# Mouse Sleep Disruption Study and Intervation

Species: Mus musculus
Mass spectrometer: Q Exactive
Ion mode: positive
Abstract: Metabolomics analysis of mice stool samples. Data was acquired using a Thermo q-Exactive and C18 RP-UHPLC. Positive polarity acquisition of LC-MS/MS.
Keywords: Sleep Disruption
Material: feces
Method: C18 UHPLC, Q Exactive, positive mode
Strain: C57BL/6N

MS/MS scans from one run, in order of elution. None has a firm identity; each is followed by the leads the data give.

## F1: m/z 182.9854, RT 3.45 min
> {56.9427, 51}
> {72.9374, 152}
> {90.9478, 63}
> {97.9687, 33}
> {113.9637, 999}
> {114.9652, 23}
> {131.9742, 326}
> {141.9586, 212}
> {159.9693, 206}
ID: Reads as inorganic or metal-containing ion. Confidence 0.80.

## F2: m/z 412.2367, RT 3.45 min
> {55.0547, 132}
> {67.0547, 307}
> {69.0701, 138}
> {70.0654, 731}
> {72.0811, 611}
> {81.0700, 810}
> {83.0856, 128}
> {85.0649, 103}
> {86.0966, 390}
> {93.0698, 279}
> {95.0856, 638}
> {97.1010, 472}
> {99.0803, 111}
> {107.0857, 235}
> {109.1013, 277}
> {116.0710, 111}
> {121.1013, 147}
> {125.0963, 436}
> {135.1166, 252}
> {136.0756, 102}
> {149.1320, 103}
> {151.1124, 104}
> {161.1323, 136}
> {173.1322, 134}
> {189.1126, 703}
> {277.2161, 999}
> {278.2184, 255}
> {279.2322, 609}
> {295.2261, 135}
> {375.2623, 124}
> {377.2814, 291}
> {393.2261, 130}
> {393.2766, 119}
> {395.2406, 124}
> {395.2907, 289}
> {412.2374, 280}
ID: By mass alone: 173.1322 C13H17+, 161.1323 C12H17+, 151.1124 C10H15O+, 149.1320 C11H17+, 135.1166 C10H15+, 125.0963 C8H13O+, 121.1013 C9H13+, 116.0710 C5H10NO2+, 109.1013 C8H13+, 107.0857 C8H11+, 97.1010 C7H13+, 95.0856 C7H11+, 93.0698 C7H9+, 86.0966 C5H12N+, 83.0856 C6H11+, 81.0700 C6H9+, 72.0811 C4H10N+, 70.0654 C4H8N+, 69.0701 C5H9+, 67.0547 C5H7+, 55.0547 C4H7+. Commonly read as 86.0966 (leucine or isoleucine immonium), 70.0654 (proline immonium), though other structures fit. No formula scored well. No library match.

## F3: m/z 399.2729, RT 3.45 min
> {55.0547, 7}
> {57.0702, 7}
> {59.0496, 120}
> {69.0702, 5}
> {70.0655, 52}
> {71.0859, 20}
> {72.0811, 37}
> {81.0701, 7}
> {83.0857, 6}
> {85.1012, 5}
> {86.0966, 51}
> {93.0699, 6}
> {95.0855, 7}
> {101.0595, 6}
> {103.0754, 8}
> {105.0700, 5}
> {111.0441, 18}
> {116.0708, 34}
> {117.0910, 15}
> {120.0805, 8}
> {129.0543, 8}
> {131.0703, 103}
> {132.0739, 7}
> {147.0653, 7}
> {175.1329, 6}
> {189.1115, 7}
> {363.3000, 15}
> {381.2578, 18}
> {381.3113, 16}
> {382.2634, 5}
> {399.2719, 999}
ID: By mass alone: 116.0708 C5H10NO2+, 95.0855 C7H11+, 93.0699 C7H9+, 86.0966 C5H12N+, 81.0701 C6H9+, 72.0811 C4H10N+, 71.0859 C5H11+, 70.0655 C4H8N+, 59.0496 C3H7O+, 57.0702 C4H9+, 55.0547 C4H7+. Commonly read as 86.0966 (leucine or isoleucine immonium), 70.0655 (proline immonium), though other structures fit. No formula scored well. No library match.

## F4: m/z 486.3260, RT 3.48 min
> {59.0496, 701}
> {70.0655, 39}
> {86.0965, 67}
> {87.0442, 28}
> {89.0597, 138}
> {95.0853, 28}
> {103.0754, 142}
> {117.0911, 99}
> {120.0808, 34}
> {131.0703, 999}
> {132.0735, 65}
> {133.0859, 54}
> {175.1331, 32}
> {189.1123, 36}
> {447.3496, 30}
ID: By mass alone: 117.0911 C6H13O2+, 89.0597 C4H9O2+, 86.0965 C5H12N+, 59.0496 C3H7O+. Formula candidates: C22H48NO10+, score 0.38; C26H48NO5S+, score 0.08. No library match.

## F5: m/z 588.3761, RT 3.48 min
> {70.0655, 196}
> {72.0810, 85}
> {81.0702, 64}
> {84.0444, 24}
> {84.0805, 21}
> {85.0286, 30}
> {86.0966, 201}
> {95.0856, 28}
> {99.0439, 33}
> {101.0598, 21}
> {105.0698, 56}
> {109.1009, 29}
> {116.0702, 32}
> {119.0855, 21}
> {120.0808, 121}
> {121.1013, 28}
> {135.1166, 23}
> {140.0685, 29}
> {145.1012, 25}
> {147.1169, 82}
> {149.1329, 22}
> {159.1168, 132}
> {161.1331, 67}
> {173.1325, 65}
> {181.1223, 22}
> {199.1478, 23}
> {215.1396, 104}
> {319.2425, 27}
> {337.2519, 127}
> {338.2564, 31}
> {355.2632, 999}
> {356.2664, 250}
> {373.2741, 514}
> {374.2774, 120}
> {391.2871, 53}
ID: Best ion formula, uncertain: C30H54NO10+. A better scan would help confirm this. Some main peaks are unassigned, so the spectrum may be mixed.

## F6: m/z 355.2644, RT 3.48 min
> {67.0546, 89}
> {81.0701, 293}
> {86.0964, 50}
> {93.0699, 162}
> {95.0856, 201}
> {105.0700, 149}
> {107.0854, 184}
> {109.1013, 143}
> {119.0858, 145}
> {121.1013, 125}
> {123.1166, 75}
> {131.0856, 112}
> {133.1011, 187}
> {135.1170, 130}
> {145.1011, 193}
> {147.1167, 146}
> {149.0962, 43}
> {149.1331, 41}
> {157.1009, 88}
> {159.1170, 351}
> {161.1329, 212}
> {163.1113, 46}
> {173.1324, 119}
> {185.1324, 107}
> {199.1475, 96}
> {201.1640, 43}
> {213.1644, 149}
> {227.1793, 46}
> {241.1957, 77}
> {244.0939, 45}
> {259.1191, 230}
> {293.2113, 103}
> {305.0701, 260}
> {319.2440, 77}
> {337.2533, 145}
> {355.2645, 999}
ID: Precursor loses H2O to 337.2533, 2 H2O to 319.2440. By mass alone: 173.1324 C13H17+, 161.1329 C12H17+, 159.1170 C12H15+, 157.1009 C12H13+, 149.1331 C11H17+, 149.0962 C10H13O+, 147.1167 C11H15+, 145.1011 C11H13+, 135.1170 C10H15+, 133.1011 C10H13+, 131.0856 C10H11+, 123.1166 C9H15+, 121.1013 C9H13+, 119.0858 C9H11+, 109.1013 C8H13+, 107.0854 C8H11+, 105.0700 C8H9+, 95.0856 C7H11+, 93.0699 C7H9+, 86.0964 C5H12N+, 81.0701 C6H9+, 67.0546 C5H7+. No formula scored well. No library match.

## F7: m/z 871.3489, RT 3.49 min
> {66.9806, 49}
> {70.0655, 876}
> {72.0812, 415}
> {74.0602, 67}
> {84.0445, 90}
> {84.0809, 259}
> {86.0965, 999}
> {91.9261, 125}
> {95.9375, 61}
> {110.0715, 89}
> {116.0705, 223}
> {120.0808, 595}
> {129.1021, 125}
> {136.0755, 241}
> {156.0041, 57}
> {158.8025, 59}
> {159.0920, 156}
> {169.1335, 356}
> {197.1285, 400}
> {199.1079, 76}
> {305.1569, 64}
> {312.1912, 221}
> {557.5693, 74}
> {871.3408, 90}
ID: By mass alone: 116.0705 C5H10NO2+, 86.0965 C5H12N+, 84.0809 C5H10N+, 84.0445 C4H6NO+, 74.0602 C3H8NO+, 72.0812 C4H10N+, 70.0655 C4H8N+. Commonly read as 86.0965 (leucine or isoleucine immonium), 84.0809 (lysine or pipecolate immonium), 70.0655 (proline immonium), though other structures fit. No formula scored well. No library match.

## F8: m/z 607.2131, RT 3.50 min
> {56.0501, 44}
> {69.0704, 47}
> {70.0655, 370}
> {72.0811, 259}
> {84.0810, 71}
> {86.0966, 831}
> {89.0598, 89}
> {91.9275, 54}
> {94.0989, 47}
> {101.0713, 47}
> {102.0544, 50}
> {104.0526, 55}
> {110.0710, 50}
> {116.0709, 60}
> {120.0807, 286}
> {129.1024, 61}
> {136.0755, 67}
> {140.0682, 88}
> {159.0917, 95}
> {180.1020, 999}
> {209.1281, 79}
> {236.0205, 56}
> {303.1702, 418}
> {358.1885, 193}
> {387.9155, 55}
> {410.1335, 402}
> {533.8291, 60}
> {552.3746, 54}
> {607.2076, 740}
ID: By mass alone: 159.0917 C10H11N2+, 129.1024 C6H13N2O+, 116.0709 C5H10NO2+, 110.0710 C5H8N3+, 89.0598 C4H9O2+, 86.0966 C5H12N+, 84.0810 C5H10N+, 72.0811 C4H10N+, 70.0655 C4H8N+. Commonly read as 86.0966 (leucine or isoleucine immonium), 70.0655 (proline immonium), though other structures fit. Formula candidates: C28H35N2O13+, score 0.23. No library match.
